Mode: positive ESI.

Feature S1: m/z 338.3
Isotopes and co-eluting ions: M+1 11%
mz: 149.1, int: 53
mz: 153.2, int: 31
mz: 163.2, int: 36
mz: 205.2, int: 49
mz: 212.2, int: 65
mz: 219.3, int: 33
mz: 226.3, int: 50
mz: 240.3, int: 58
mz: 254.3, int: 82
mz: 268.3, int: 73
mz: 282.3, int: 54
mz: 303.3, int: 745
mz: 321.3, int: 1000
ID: Composition C22H44NO+; not identified further. This scan alone may not settle the call. RT 2467 s. Collision energy 35.

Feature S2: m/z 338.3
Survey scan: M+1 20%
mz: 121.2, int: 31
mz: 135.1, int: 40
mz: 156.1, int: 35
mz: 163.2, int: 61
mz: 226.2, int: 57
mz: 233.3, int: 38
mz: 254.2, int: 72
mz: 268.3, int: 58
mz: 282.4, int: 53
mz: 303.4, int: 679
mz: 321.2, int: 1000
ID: Composition C22H44NO+; not identified further. This scan alone may not settle the call. RT 2466 s. Collision energy 35.

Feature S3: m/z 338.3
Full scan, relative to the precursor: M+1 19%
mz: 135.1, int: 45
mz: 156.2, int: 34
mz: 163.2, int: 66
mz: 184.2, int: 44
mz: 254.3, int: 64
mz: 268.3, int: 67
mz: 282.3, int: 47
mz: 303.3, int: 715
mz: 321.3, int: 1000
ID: Ion formula probably C22H44NO+. This scan alone may not settle the call. RT 2464 s. Collision energy 35.

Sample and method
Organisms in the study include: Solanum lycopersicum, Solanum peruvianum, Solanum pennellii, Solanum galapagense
Instrument: LTQ-FT (Thermo Fisher Scientific)
Sample metadata: organism: Solanum lycopersicum; cultivar: Micro-Tom; tissue: fruit
Study: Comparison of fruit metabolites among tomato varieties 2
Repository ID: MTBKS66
